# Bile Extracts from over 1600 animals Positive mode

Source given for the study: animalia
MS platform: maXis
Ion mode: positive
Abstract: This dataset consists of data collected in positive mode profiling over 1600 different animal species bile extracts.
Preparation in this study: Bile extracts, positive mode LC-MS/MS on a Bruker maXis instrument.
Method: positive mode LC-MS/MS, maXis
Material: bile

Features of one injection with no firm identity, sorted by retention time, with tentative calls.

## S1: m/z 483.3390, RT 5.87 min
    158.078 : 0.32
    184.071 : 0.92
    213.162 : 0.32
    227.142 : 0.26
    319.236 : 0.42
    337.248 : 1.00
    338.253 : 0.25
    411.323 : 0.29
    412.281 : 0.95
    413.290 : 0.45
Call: Unassigned.

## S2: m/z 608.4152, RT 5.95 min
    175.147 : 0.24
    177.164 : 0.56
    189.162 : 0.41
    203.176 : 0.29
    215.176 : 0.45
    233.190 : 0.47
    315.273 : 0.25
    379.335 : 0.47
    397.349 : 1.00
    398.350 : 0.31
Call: Best ion formula, uncertain: C34H58NO8+. Estimated probability 0.57.
Peaks:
m/z 175.147 C13H19+
m/z 177.164 C13H21+
m/z 189.162 C14H21+
m/z 233.190 C16H25O+
m/z 379.335 C28H43+

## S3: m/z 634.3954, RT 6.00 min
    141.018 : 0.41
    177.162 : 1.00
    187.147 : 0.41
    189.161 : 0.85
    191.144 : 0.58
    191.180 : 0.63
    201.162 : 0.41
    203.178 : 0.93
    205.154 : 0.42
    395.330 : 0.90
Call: Best ion formula, uncertain: C35H56NO9+. This ion alone may not settle the call. Estimated probability 0.53.
Peaks:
m/z 141.018 C6H5O4+
m/z 177.162 C13H21+
m/z 187.147 C14H19+
m/z 189.161 C14H21+
m/z 191.144 C13H19O+
m/z 201.162 C15H21+
m/z 203.178 C15H23+
m/z 395.330 C28H43O+

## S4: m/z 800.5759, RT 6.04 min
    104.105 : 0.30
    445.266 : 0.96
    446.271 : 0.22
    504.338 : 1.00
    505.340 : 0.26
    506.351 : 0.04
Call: Best ion formula, uncertain: C44H83NO9P+. Estimated probability 0.67.
Peaks:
m/z 104.105 C5H14NO+
m/z 445.266 C23H42O6P+
m/z 504.338 C26H51NO6P+

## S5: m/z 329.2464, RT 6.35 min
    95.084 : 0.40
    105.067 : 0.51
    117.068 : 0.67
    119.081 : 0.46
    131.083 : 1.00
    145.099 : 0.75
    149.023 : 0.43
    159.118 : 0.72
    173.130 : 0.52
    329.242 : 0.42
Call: Best ion formula, uncertain: C20H34NaO2+. This ion alone may not settle the call. Estimated probability 0.59.

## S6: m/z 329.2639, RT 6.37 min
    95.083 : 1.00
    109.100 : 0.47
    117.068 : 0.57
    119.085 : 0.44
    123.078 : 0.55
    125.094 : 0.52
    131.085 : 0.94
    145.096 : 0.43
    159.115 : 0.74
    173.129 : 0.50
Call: Unassigned.

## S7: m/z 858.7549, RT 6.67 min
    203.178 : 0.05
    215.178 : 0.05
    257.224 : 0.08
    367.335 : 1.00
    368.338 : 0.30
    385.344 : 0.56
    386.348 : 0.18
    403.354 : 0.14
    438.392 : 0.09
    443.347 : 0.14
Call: Best ion formula, uncertain: C54H100NO6+. This ion alone may not settle the call. Estimated probability 0.90.
Peaks:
m/z 203.178 C15H23+
m/z 215.178 C16H23+
m/z 257.224 C19H29+
m/z 367.335 C27H43+
m/z 385.344 C27H45O+
m/z 403.354 C27H47O2+
m/z 438.392 C27H52NO3+
m/z 443.347 C29H47O3+

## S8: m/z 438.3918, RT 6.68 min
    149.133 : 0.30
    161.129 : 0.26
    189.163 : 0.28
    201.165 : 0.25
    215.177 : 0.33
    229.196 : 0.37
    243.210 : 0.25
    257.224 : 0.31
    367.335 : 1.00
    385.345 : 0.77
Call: Likely formula C27H48O3 ([M+NH4]+, ion C27H52NO3+). Likely class: Steroids and steroid derivatives. Estimated probability 0.72.
Peaks:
m/z 189.163 C14H21+
m/z 215.177 C16H23+
m/z 229.196 C17H25+
m/z 367.335 C27H43+ (H9NO3 lost)
m/z 385.345 C27H45O+ (2 H2O + NH3 lost)
Chance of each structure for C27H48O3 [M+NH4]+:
5beta-cholestane-3alpha,7alpha,12alpha-triol, CC(C)CCCC(C)C1CCC2C3C(O)CC4CC(O)CCC4(C)C3CC(O)C12C, p=0.26
5beta-Cholestane-3alpha,7alpha,26-triol, CC(CO)CCCC(C)C1CCC2C3C(O)CC4CC(O)CCC4(C)C3CCC12C, p=0.12
something else, p=0.62
